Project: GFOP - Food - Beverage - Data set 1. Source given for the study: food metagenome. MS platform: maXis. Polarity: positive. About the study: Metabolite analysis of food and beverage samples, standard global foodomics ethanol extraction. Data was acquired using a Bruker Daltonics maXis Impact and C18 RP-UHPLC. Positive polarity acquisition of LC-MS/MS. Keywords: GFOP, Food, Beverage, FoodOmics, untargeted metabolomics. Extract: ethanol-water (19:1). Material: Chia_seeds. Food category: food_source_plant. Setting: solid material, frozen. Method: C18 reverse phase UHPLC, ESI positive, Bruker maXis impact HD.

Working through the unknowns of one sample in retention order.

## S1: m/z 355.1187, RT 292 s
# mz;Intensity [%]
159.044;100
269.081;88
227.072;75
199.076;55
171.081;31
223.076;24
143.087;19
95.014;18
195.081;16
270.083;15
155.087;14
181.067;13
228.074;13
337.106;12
Likely formula C20H18O6 ([M+H]+, ion C20H19O6+).
Assigned peaks: 269.081 C16H13O4+ | 227.072 C14H11O3+ | 223.076 C15H11O2+ | 199.076 C13H11O2+ | 195.081 C14H11O+ | 171.081 C12H11O+ | 159.044 C10H7O2+ | 155.087 C12H11+ | 143.087 C11H11+ | 95.014 C5H3O2+

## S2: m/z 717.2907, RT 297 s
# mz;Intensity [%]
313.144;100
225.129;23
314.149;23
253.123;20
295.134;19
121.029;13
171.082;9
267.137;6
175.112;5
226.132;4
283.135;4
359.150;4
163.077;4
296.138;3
Tentative composition C40H45O12+.
Ranked candidates for C20H22O6 [2M+H]+: CC12CC(c3ccoc3)OC(=O)C1CCC13COC(=O)C1CC(=O)CC23 (13%) | not listed (87%)
Assigned peaks: 313.144 C19H21O4+ | 295.134 C19H19O3+ | 253.123 C17H17O2+ | 225.129 C16H17O+ | 175.112 C12H15O+ | 171.082 C12H11O+ | 121.029 C7H5O2+

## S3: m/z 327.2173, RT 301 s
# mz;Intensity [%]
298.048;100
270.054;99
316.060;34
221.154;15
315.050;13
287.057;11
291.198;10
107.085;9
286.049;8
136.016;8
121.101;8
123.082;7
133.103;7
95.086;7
Tentative composition C18H31O5+. The call may need more than this one scan. Some main peaks are unassigned, so the spectrum may be mixed.

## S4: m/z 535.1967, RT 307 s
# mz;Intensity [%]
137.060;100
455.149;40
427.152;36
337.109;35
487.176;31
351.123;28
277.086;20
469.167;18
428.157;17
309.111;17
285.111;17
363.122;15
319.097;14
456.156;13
Tentatively COc1cc(C2Oc3c(OC)cc(C4Oc5c(OC)cc(C=CC=O)cc5C4CO)cc3C2CO)ccc1O or a related isomer (C30H30O9, [M+H]+).
Ranked candidates for C30H30O9 [M+H]+: COc1cc(C2Oc3c(OC)cc(C4Oc5c(OC)cc(C=CC=O)cc5C4CO)cc3C2CO)ccc1O (43%) | not listed (57%)
Assigned peaks: 487.176 C29H27O7+ | 469.167 C29H25O6+ | 455.149 C28H23O6+ | 351.123 C21H19O5+ | 337.109 C20H17O5+ | 319.097 C20H15O4+ | 277.086 C18H13O3+ | 137.060 C8H9O2+

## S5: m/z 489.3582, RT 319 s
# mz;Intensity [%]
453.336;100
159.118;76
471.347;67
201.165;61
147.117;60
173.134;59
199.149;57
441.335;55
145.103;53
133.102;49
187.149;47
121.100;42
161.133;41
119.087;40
Ion formula C30H49O5+; adduct and structure open.
Assigned peaks: 471.347 C30H47O4+ | 201.165 C15H21+ | 199.149 C15H19+ | 187.149 C14H19+ | 173.134 C13H17+ | 161.133 C12H17+ | 159.118 C12H15+ | 147.117 C11H15+ | 145.103 C11H13+ | 133.102 C10H13+ | 119.087 C9H11+

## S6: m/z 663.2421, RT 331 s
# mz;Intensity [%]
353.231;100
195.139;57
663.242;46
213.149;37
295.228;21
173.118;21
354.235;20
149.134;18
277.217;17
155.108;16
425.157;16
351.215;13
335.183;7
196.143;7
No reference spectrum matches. No formula scored well. Fragments with one fitting formula: 155.108 C9H15O2+, 149.134 C11H17+.

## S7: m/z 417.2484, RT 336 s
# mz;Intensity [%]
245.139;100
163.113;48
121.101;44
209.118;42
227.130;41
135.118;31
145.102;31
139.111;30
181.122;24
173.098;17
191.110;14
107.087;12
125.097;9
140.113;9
Likely formula C21H36O8 ([M+H]+, ion C21H37O8+).
Ranked candidates for C21H36O8 [M+H]+: 4-O-Methylbotcinolide, CCCCC(O)C=CC(=O)OC1C(C)OC(=O)C(C)C(O)C(C)(OC)C(O)C1C (13%) | CCCCC(O)C=CC(=O)OC1C(C)OC(C)(C(O)C(C)C(=O)OC)C(O)C1C (7%) | CCCCCC(O)C=CC(=O)OC1C(C)OC(C)(C(O)C(C)C(=O)O)C(O)C1C (in silico) (4%) | not listed (76%)
Assigned peaks: 245.139 C12H21O5+ | 227.130 C12H19O4+ | 209.118 C12H17O3+ | 173.098 C12H13O+ | 163.113 C11H15O+ | 145.102 C11H13+ | 135.118 C10H15+ | 125.097 C8H13O+ | 121.101 C9H13+ | 107.087 C8H11+

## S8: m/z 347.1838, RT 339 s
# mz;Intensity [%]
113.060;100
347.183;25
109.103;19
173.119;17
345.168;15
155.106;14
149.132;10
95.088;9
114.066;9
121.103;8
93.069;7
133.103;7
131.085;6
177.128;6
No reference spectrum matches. No formula scored well. Fragments with one fitting formula: 173.119 C9H17O3+, 133.103 C10H13+, 109.103 C8H13+.

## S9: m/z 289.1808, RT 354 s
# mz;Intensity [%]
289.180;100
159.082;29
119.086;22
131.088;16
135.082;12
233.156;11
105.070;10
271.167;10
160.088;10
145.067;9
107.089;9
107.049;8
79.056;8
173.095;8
Ion formula C18H25O3+; adduct and structure open.

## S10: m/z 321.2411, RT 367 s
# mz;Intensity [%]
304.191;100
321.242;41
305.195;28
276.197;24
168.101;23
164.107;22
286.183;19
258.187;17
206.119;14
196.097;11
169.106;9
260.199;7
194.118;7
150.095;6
Tentative composition C20H33O3+. This scan alone may not settle the call. Some main peaks are unassigned, so the spectrum may be mixed.

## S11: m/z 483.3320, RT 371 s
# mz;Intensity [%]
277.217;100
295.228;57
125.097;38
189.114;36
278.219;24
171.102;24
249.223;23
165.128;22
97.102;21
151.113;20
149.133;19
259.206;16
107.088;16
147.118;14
Tentative composition C27H47O7+. The call may need more than this one scan.
Assigned peaks: 295.228 C18H31O3+ | 277.217 C18H29O2+ | 259.206 C18H27O+ | 249.223 C17H29O+ | 189.114 C9H17O4+ | 171.102 C9H15O3+ | 165.128 C11H17O+ | 151.113 C10H15O+ | 149.133 C11H17+ | 147.118 C11H15+ | 125.097 C8H13O+ | 97.102 C7H13+

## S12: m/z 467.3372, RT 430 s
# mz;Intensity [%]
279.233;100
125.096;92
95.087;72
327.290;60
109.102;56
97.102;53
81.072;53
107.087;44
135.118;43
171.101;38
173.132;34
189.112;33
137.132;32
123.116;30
Tentative composition C27H47O6+.
Assigned peaks: 327.290 C20H39O3+ | 279.233 C18H31O2+ | 135.118 C10H15+ | 125.096 C8H13O+ | 109.102 C8H13+ | 97.102 C7H13+ | 95.087 C7H11+

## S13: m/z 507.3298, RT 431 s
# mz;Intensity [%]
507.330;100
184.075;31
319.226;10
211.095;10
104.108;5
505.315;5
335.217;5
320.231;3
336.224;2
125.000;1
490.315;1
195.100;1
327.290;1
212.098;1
Tentatively the lipid LPC 17:2 (C25H48NO7P, [M+H]+). What was isolated is the M+1 isotope of that ion.

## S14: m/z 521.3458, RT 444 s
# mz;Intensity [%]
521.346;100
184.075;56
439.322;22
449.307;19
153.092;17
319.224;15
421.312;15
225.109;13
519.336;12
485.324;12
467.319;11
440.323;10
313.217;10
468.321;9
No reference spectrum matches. No formula scored well.

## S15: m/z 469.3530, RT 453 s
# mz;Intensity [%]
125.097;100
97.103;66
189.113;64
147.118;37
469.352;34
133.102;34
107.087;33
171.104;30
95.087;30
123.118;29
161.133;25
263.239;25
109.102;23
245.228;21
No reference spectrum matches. Candidate ion formulas, none certain: C27H49O6+ (92% of fragment height). The first would be C27H48O6 as [M+H]+. Assuming C27H49O6+: peaks explained: 263.239 C18H31O+, 245.228 C18H29+, 189.113 C9H17O4+, 171.104 C9H15O3+, 161.133 C12H17+, 147.118 C11H15+, 133.102 C10H13+, 125.097 C8H13O+, 123.118 C9H15+, 109.102 C8H13+, 107.087 C8H11+, 97.103 C7H13+, 95.087 C7H11+.

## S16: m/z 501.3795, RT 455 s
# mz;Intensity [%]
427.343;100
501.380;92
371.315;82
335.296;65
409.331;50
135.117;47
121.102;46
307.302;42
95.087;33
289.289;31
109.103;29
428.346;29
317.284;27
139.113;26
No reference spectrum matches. No formula scored well. Fragments with one fitting formula: 135.117 C10H15+, 121.102 C9H13+, 109.103 C8H13+, 95.087 C7H11+.

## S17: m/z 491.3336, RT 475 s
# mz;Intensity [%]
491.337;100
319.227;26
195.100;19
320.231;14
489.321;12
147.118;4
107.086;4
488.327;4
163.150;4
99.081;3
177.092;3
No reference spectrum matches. Candidate ion formulas, none certain: C24H47N2O8+ (93% of fragment height). Fragments with one fitting formula: 163.150 C12H19+, 147.118 C11H15+, 107.086 C8H11+.

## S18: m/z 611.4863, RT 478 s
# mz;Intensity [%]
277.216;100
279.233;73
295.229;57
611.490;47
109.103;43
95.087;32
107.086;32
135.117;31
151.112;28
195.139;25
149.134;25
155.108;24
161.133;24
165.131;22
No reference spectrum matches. Candidate ion formulas, none certain: C36H67O7+ (84% of fragment height). Fragments with one fitting formula: 155.108 C9H15O2+, 149.134 C11H17+, 135.117 C10H15+, 109.103 C8H13+, 107.086 C8H11+, 95.087 C7H11+.

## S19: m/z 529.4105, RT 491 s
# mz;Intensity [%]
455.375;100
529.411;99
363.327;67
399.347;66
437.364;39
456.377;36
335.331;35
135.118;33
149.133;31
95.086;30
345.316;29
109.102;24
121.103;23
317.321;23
Tentative composition C30H57O7+.
Assigned peaks: 529.411 C30H57O7+ (precursor) | 455.375 C27H51O5+ | 437.364 C27H49O4+ | 399.347 C24H47O4+ | 363.327 C24H43O2+ | 317.321 C23H41+ | 149.133 C11H17+ | 135.118 C10H15+ | 121.103 C9H13+ | 109.102 C8H13+ | 95.086 C7H11+

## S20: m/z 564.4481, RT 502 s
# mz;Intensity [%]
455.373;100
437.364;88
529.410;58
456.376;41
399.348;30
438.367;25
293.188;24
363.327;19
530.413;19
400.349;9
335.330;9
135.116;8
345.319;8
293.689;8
Likely formula C30H58O8 ([M+NH4]+, ion C30H62NO8+).

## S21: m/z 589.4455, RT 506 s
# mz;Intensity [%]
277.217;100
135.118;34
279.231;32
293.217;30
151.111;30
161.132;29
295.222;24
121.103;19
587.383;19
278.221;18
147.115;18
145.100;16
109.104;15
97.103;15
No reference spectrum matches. No formula scored well. Fragments with one fitting formula: 135.118 C10H15+, 121.103 C9H13+.

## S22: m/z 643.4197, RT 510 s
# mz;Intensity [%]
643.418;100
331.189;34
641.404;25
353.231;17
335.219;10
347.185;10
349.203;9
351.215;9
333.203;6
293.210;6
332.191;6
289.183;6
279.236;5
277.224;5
Tentative composition C36H60NaO8+.
Assigned peaks: 643.418 C36H60NaO8+ (precursor) | 347.185 C18H28NaO5+ | 331.189 C18H28NaO4+ | 293.210 C16H30NaO3+ | 289.183 C18H25O3+ | 279.236 C18H31O2+

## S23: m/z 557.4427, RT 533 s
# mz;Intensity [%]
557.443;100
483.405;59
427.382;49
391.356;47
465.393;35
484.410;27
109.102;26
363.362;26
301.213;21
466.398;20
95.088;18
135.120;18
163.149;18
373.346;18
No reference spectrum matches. No formula scored well. Fragments with one fitting formula: 163.149 C12H19+, 109.102 C8H13+.

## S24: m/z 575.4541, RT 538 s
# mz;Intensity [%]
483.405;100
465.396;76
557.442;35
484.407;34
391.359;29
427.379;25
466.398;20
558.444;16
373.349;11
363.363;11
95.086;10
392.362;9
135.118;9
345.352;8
Tentatively bis[(2S)-2,3-dihydroxypropyl] hexacosanedioate, O=C(CCCCCCCCCCCCCCCCCCCCCCCCC(=O)OCC(O)CO)OCC(O)CO or a related isomer (C32H62O8, [M+H]+). Likely class: Glycerolipids.
Ranked candidates for C32H62O8 [M+H]+: bis[(2S)-2,3-dihydroxypropyl] hexacosanedioate, O=C(CCCCCCCCCCCCCCCCCCCCCCCCC(=O)OCC(O)CO)OCC(O)CO (51%) | O=C(CCCCCCCCCCCCCCCCCCCCCCCCC(=O)OC(CO)CO)OC(CO)CO (in silico) (3%) | not listed (46%)
Assigned peaks: 557.442 C32H61O7+ | 483.405 C29H55O5+ | 465.396 C29H53O4+ | 427.379 C26H51O4+ | 363.363 C25H47O+ | 135.118 C10H15+ | 95.086 C7H11+

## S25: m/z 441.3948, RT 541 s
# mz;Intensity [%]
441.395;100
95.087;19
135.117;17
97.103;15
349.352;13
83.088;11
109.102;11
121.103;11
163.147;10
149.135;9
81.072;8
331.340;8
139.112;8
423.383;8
Tentatively the lipid MG 24:1 (C27H52O4, [M+H]+).
Assigned peaks: 441.395 C27H53O4+ (precursor) | 331.340 C24H43+ | 139.112 C9H15O+ | 135.117 C10H15+ | 121.103 C9H13+ | 109.102 C8H13+ | 97.103 C7H13+ | 95.087 C7H11+

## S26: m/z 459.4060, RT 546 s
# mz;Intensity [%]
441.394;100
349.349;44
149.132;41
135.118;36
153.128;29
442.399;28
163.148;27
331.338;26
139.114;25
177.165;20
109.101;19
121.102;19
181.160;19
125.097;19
Ion formula C27H55O5+; adduct and structure open. Likely class: Fatty Acyls.
Assigned peaks: 349.349 C24H45O+ | 331.338 C24H43+ | 181.160 C12H21O+ | 177.165 C13H21+ | 163.148 C12H19+ | 153.128 C10H17O+ | 139.114 C9H15O+ | 135.118 C10H15+ | 125.097 C8H13O+ | 121.102 C9H13+ | 109.101 C8H13+

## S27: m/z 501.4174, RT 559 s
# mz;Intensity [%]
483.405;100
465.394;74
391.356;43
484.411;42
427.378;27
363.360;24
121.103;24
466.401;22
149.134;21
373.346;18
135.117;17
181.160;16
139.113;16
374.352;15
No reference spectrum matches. No formula scored well. Fragments with one fitting formula: 149.134 C11H17+, 139.113 C9H15O+, 121.103 C9H13+.

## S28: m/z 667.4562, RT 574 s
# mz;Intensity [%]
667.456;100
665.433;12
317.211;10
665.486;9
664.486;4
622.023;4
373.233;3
Likely formula C39H64O7 ([M+Na]+, ion C39H64NaO7+).

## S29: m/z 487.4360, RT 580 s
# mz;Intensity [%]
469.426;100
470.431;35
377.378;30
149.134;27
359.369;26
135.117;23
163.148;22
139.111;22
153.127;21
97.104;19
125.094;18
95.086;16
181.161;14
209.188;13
Probably MG 26:0;O, C29H58O5, as [M+H]+.
Assigned peaks: 469.426 C29H57O4+ | 377.378 C26H49O+ | 359.369 C26H47+ | 181.161 C12H21O+ | 149.134 C11H17+ | 135.117 C10H15+ | 95.086 C7H11+
